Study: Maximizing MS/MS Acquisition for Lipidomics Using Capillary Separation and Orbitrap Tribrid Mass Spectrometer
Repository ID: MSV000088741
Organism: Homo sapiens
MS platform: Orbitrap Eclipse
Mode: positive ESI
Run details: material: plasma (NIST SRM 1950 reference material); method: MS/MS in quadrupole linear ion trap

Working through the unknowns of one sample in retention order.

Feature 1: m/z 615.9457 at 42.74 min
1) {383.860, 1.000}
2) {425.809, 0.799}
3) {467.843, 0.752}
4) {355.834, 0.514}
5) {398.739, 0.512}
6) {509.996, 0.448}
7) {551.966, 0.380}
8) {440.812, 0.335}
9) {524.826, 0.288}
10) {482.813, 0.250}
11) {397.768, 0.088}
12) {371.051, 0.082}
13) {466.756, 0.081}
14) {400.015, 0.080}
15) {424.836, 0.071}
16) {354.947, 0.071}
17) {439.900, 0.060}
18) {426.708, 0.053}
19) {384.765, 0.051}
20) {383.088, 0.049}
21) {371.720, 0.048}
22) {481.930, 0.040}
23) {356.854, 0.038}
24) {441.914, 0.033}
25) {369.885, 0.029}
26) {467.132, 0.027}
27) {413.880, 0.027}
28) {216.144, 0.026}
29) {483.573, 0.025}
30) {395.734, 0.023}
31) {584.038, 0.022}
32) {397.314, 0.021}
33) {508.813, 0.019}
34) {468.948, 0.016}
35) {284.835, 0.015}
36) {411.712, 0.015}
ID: Reads as inorganic or metal-containing ion.

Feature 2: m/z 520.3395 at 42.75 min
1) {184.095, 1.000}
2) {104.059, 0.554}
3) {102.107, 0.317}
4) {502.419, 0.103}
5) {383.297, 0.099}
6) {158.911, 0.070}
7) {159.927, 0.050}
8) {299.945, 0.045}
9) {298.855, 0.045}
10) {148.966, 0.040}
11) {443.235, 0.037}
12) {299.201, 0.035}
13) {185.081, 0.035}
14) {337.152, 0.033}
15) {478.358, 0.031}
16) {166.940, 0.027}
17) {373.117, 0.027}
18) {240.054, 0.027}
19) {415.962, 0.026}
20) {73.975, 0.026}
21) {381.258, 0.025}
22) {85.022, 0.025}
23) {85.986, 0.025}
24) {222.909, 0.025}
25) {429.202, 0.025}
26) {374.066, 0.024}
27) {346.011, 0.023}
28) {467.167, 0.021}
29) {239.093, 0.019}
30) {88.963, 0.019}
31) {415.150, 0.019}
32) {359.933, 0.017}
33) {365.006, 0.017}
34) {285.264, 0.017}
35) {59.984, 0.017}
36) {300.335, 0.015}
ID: Ion formula C26H51NO7P+; adduct and structure open. A better scan would help confirm this.

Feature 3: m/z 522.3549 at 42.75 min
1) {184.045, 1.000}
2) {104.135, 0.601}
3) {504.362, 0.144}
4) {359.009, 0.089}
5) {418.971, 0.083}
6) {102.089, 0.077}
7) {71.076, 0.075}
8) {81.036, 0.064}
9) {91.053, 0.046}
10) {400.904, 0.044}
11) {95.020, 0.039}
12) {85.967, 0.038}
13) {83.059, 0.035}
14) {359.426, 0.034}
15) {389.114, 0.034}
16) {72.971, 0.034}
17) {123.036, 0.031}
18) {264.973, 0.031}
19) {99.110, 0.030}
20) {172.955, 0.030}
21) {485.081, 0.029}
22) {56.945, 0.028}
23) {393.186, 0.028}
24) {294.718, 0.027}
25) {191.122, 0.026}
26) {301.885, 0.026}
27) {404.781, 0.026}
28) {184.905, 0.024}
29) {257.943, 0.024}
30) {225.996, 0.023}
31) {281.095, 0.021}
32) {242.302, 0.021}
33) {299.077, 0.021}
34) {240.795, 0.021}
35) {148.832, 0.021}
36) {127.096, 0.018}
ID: Ion formula probably C26H53NO7P+.

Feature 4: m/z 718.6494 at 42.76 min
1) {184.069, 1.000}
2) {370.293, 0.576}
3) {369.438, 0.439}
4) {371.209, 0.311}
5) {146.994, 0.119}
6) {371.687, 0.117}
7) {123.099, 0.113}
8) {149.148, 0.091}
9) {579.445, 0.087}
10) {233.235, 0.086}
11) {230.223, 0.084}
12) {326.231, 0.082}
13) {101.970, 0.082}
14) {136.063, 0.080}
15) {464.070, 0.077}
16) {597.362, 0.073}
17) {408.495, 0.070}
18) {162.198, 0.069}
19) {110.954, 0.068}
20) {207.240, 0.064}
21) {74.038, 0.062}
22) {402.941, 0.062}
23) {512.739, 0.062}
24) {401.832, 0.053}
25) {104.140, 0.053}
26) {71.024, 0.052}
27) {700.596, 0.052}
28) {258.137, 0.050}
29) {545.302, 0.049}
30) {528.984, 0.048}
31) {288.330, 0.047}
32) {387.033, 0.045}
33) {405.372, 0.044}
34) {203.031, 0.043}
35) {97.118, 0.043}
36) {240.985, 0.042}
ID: Ion formula C49H84NO2+; adduct and structure open. A better scan would help confirm this. Much of the strong signal is not assigned to this ion.

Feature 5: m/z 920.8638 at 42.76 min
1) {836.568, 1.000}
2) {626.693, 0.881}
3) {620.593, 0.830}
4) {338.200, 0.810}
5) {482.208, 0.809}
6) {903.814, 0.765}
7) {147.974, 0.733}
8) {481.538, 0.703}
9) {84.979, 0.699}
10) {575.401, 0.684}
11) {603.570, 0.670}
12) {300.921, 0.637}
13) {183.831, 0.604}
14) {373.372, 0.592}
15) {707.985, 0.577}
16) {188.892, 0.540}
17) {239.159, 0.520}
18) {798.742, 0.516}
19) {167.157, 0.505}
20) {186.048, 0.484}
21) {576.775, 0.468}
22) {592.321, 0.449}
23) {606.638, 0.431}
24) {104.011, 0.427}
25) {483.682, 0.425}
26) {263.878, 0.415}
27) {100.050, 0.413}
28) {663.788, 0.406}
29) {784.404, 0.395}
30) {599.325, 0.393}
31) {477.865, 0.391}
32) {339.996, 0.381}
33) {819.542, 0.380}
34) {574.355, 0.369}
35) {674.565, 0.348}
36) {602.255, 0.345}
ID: Ion formula probably C58H114NO6+. Much of the strong signal is not assigned to this ion.

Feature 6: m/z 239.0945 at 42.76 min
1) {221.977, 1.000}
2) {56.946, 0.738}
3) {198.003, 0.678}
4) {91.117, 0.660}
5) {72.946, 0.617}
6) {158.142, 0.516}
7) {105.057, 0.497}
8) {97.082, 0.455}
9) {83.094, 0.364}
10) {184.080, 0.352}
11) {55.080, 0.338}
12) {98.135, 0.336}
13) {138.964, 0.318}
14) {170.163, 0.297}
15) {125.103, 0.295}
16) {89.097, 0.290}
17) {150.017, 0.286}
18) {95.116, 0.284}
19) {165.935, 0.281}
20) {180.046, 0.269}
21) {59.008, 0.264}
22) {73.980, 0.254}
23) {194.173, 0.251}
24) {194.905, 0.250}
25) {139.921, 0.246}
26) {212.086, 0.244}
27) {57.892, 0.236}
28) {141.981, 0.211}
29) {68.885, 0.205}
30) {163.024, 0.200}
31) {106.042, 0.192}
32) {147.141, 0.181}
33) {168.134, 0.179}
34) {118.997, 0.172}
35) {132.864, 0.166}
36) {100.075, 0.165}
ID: Not annotated.

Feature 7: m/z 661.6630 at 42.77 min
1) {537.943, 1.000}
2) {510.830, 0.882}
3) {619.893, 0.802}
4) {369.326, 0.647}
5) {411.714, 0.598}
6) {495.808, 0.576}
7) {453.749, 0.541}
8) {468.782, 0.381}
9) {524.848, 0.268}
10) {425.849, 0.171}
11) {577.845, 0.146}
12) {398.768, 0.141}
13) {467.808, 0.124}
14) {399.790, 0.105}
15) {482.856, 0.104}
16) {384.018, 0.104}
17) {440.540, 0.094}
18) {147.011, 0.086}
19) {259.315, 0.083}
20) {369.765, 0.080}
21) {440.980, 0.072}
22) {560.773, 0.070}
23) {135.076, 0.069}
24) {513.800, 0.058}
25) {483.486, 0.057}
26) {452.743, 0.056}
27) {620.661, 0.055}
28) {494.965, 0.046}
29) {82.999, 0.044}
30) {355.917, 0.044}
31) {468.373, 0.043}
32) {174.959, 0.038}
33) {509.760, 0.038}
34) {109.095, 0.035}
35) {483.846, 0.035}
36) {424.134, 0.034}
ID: Reads as inorganic or metal-containing ion.

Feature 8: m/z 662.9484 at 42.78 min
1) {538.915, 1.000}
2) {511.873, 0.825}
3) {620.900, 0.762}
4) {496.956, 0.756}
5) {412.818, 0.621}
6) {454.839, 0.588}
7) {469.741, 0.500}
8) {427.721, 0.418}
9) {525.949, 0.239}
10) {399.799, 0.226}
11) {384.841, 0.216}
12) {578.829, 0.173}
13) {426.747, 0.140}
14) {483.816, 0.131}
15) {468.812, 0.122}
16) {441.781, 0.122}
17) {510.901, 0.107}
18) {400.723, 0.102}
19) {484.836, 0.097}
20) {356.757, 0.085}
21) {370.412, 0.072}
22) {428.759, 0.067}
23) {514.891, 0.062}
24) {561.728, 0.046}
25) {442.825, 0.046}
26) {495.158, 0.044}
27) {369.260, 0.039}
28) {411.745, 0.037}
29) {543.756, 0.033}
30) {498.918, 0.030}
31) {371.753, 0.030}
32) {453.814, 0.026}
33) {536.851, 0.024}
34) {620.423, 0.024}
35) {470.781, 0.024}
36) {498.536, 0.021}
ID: Reads as inorganic or metal-containing ion.

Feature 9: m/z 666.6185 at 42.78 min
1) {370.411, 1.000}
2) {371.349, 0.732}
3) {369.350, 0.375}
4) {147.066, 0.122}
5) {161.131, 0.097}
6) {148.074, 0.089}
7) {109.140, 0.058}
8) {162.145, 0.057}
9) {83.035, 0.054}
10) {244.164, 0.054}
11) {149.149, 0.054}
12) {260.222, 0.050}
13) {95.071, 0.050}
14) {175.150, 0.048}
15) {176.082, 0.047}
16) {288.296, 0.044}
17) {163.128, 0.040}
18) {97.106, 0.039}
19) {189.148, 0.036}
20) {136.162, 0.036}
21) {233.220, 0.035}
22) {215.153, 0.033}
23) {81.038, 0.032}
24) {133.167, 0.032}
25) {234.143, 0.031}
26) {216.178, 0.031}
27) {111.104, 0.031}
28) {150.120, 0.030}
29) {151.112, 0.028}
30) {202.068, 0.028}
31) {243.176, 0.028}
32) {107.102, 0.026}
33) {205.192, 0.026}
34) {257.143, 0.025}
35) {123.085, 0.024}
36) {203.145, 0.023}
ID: Ion formula probably C45H80NO2+. Much of the strong signal is not assigned to this ion.

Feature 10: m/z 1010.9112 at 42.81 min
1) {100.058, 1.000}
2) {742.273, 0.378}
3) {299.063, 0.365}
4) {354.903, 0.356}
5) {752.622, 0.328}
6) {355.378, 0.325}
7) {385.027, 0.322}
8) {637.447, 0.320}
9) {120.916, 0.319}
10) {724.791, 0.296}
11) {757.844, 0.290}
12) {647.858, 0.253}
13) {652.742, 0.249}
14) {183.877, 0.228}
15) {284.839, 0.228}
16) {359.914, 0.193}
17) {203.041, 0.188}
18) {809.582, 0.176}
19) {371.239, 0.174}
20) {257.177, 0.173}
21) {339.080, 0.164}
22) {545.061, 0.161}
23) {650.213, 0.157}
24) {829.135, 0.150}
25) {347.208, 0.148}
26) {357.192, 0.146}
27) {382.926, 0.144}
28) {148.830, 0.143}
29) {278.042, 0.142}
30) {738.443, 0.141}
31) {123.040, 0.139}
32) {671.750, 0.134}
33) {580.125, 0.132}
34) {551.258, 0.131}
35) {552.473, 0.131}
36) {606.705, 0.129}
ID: Ion formula probably C65H120NO6+. Much of the strong signal is not assigned to this ion.

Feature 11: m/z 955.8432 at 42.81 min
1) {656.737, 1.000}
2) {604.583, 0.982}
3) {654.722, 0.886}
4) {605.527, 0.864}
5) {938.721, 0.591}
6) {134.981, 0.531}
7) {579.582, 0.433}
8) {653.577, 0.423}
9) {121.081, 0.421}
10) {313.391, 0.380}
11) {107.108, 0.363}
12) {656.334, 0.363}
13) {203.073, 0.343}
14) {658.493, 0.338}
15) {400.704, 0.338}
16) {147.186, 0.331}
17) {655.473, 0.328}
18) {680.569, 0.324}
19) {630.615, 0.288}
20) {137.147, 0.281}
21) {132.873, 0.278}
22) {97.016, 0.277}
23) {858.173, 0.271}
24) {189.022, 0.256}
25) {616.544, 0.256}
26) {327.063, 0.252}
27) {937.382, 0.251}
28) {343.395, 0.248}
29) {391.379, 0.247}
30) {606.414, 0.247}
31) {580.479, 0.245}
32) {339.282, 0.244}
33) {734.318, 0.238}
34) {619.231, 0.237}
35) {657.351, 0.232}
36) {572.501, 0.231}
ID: Ion formula probably C60H111N2O6+. This ion alone may not settle the call.

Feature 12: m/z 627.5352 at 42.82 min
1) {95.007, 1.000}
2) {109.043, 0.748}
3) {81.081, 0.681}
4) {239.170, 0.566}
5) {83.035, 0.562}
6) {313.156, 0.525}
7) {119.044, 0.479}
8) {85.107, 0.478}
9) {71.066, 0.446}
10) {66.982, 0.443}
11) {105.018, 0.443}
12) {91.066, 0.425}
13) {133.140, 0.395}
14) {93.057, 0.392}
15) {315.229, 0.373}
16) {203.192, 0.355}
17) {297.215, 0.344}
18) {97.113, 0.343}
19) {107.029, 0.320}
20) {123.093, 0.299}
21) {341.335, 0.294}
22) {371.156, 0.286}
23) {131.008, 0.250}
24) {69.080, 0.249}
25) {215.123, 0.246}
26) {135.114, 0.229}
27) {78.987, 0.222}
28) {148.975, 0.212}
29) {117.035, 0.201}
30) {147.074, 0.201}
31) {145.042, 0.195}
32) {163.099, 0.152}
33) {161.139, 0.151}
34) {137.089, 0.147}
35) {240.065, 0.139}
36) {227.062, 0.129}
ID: Ion formula probably C41H71O4+. A better scan would help confirm this.

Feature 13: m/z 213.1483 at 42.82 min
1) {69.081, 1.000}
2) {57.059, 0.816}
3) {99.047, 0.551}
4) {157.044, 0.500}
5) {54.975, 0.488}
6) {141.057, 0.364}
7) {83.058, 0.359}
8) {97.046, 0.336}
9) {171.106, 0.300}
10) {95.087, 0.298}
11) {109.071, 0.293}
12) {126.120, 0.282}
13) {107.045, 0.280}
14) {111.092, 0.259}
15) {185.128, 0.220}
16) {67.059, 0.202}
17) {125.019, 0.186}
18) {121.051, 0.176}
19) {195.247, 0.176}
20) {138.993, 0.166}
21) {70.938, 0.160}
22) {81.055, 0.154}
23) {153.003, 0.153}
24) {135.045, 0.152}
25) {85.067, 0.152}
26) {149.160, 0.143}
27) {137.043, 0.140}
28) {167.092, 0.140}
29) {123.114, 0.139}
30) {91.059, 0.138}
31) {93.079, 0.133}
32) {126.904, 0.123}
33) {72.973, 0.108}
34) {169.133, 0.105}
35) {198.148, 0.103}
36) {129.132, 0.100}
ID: Ion formula probably C12H21O3+. The call may need more than this one scan. Much of the strong signal is not assigned to this ion.

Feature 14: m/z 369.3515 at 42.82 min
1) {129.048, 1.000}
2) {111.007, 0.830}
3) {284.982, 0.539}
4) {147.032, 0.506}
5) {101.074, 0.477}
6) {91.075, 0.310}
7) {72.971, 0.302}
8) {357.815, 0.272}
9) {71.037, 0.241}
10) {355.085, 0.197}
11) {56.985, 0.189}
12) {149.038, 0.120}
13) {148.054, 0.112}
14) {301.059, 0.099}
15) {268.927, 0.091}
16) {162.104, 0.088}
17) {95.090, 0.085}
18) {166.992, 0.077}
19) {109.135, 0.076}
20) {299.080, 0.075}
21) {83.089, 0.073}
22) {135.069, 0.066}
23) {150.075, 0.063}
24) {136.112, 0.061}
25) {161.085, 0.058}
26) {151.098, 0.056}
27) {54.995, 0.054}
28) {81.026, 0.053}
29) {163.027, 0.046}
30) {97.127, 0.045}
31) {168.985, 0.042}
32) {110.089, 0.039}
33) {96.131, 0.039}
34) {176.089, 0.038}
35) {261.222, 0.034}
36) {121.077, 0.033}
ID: Unassigned.

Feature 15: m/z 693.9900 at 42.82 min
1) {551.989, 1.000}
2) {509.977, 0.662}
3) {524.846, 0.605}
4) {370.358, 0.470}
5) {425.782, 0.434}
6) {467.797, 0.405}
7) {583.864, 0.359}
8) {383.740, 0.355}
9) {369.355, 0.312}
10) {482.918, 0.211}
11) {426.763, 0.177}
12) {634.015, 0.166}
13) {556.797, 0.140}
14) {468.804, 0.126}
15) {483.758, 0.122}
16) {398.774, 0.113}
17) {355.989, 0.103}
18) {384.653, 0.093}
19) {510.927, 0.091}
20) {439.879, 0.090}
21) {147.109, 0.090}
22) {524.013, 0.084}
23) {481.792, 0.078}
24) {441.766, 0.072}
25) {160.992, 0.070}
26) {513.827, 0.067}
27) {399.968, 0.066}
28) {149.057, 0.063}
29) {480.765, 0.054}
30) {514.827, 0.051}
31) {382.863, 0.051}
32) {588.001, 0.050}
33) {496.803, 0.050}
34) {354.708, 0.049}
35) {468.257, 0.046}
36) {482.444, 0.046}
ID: Reads as inorganic or metal-containing ion.

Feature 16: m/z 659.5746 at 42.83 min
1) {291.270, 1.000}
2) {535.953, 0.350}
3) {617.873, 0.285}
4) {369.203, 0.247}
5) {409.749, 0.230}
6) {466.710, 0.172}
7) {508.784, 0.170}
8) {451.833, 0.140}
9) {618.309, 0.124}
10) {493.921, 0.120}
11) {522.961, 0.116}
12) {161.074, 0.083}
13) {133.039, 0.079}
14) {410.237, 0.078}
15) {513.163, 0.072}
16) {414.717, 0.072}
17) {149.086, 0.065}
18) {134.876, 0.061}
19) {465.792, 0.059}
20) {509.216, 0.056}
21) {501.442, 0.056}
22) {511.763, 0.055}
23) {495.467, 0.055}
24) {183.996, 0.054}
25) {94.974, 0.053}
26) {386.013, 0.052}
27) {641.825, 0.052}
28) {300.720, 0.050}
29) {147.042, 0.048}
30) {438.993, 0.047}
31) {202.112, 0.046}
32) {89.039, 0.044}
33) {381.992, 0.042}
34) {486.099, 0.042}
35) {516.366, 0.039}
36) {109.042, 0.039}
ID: Ion formula probably C44H76NaO2+. This ion alone may not settle the call.
